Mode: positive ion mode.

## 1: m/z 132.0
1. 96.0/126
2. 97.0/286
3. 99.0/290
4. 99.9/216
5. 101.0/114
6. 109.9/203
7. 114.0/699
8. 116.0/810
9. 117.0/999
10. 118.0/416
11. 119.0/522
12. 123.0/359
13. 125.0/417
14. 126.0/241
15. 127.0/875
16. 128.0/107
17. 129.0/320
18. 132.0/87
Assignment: Likely inorganic or metal-containing ion. Estimated probability 0.80. RT 1120 s.

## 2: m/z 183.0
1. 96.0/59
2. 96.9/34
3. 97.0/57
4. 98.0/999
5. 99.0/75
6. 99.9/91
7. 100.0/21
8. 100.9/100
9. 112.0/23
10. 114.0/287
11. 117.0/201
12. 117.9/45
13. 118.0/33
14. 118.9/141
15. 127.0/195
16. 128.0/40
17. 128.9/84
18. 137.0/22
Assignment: Likely inorganic or metal-containing ion. Estimated probability 0.80. RT 1120 s.

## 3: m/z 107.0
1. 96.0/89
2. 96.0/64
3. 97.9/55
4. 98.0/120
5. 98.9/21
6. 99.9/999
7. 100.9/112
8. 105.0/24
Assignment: Likely inorganic or metal-containing ion. Estimated probability 0.80. RT 1132 s.

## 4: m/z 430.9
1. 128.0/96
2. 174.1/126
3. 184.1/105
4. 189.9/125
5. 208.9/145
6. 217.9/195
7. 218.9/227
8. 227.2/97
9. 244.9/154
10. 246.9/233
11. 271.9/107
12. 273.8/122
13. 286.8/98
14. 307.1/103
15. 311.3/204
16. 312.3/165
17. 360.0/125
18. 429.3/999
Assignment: Likely inorganic or metal-containing ion. A better scan would help confirm this. Estimated probability 0.59. RT 1118 s.

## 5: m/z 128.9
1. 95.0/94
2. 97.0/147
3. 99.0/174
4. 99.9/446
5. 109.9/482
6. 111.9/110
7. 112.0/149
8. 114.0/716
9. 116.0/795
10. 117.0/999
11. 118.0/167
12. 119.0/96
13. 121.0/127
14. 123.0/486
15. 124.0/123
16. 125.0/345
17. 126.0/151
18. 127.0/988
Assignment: Likely inorganic or metal-containing ion. Estimated probability 0.80. RT 1124 s.

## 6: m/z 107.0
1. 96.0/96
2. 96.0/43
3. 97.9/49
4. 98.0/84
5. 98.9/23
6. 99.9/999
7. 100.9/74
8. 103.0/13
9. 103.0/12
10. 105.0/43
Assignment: Likely inorganic or metal-containing ion. Estimated probability 0.80. RT 1130 s.

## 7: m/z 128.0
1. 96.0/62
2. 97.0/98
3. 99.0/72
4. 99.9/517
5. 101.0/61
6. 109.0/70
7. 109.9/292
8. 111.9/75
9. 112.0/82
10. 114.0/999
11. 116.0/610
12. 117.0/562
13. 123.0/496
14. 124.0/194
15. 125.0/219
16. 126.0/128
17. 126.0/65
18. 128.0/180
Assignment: Likely inorganic or metal-containing ion. Estimated probability 0.80. RT 1121 s.

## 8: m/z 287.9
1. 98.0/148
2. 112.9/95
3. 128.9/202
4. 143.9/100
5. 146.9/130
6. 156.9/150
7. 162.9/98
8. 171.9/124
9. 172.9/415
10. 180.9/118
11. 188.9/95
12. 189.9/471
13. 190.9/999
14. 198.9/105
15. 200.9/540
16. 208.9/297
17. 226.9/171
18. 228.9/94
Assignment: Likely inorganic or metal-containing ion. Estimated probability 0.80. RT 1120 s.

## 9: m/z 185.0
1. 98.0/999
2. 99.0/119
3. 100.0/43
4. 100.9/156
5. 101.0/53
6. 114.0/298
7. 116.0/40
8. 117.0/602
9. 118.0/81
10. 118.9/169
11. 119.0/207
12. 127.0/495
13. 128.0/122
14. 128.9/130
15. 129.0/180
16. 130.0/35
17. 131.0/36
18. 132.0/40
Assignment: Likely inorganic or metal-containing ion. Estimated probability 0.80. RT 1118 s.

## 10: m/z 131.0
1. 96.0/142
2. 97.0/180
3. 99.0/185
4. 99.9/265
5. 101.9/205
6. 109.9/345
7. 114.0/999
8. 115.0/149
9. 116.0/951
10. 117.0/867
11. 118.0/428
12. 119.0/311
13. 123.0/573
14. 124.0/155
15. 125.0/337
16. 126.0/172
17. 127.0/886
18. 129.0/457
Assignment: Likely inorganic or metal-containing ion. Estimated probability 0.80. RT 1127 s.

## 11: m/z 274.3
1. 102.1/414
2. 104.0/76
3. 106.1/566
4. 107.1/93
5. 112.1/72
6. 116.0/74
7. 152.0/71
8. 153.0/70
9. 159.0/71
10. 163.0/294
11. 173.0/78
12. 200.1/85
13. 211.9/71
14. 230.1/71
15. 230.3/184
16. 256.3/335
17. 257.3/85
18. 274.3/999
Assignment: Ion formula probably C16H36NO2+. RT 1117 s.

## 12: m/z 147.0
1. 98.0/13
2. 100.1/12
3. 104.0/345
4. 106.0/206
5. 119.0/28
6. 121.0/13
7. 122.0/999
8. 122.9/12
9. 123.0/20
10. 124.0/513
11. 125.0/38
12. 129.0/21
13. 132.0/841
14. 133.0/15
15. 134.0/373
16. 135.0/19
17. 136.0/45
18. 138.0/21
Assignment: Likely inorganic or metal-containing ion. Estimated probability 0.80. RT 1118 s.

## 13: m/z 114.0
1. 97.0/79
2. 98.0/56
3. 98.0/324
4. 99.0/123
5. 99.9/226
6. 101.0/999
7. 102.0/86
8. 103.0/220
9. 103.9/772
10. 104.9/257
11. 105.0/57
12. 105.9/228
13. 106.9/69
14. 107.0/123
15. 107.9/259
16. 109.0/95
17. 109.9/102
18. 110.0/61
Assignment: Likely inorganic or metal-containing ion. Estimated probability 0.80. RT 1119 s.

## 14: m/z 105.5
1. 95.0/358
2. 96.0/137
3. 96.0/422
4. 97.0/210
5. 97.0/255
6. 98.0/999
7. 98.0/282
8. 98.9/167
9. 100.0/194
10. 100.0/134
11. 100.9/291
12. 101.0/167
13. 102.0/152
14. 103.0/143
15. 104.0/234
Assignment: Likely inorganic or metal-containing ion. A better scan would help confirm this. Estimated probability 0.75. RT 1122 s.

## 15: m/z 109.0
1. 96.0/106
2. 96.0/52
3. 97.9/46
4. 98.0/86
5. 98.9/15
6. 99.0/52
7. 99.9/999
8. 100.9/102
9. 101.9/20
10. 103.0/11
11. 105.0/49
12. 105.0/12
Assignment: Likely inorganic or metal-containing ion. Estimated probability 0.80. RT 1124 s.

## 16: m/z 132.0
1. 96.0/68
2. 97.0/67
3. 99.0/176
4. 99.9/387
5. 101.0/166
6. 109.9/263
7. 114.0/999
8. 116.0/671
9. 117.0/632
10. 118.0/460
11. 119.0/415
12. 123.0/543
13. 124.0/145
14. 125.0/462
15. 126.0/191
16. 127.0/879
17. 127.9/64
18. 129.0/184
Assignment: Likely inorganic or metal-containing ion. Estimated probability 0.80. RT 1130 s.

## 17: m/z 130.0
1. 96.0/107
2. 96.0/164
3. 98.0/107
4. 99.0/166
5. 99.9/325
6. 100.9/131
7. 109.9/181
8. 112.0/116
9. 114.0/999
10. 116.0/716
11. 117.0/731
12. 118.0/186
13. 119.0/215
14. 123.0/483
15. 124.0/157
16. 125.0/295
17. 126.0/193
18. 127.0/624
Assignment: Likely inorganic or metal-containing ion. Estimated probability 0.80. RT 1126 s.

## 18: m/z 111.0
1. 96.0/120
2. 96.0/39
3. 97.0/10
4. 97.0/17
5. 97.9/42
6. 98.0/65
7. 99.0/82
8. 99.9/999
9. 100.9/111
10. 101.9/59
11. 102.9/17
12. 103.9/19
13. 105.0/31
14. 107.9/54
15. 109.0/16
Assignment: Likely inorganic or metal-containing ion. Estimated probability 0.80. RT 1120 s.

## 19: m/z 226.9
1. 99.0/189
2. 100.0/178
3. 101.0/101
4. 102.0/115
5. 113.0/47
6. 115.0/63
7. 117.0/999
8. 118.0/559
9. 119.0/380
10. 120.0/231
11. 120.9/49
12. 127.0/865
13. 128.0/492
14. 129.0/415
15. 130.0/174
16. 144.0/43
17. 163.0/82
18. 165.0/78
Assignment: Likely inorganic or metal-containing ion. Estimated probability 0.80. RT 1117 s.

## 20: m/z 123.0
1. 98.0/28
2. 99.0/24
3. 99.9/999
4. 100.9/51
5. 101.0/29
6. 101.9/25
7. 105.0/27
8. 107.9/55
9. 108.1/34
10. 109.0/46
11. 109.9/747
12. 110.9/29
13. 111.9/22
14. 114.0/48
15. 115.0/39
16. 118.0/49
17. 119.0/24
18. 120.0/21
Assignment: Likely inorganic or metal-containing ion. Estimated probability 0.80. RT 1119 s.

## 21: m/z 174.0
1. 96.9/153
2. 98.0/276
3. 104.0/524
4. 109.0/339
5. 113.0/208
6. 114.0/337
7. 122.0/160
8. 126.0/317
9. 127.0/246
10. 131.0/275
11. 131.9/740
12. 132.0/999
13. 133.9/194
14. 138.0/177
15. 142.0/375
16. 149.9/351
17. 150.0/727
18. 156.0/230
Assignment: Likely inorganic or metal-containing ion. Estimated probability 0.80. RT 1125 s.

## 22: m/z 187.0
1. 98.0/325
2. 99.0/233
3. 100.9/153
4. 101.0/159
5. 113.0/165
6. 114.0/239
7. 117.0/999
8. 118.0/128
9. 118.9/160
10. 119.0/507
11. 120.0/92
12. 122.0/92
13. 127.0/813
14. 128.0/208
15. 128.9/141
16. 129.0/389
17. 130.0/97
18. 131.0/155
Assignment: Likely inorganic or metal-containing ion. Estimated probability 0.80. RT 1127 s.

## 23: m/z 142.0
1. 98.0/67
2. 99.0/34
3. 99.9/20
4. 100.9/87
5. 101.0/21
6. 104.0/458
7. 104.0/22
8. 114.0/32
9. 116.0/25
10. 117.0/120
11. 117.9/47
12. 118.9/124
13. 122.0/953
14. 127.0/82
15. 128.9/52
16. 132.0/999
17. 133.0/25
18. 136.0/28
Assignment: Likely inorganic or metal-containing ion. Estimated probability 0.80. RT 1119 s.

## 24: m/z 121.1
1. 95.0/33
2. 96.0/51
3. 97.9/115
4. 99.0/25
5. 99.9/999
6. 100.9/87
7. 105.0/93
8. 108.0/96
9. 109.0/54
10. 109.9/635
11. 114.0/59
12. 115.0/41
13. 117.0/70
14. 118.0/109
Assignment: Likely inorganic or metal-containing ion. Estimated probability 0.80. RT 1130 s.

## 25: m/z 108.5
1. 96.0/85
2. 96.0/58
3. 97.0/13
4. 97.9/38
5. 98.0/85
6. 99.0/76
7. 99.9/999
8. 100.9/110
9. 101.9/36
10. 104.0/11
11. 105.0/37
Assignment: Likely inorganic or metal-containing ion. Estimated probability 0.80. RT 1121 s.

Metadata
Acquired on: compact
This injection: method: LC-MS/MS, Bruker compact; run type: blank
Dataset: 20200304 WT laeA P.solitum extracts
Tags: fungi, laeA
MassIVE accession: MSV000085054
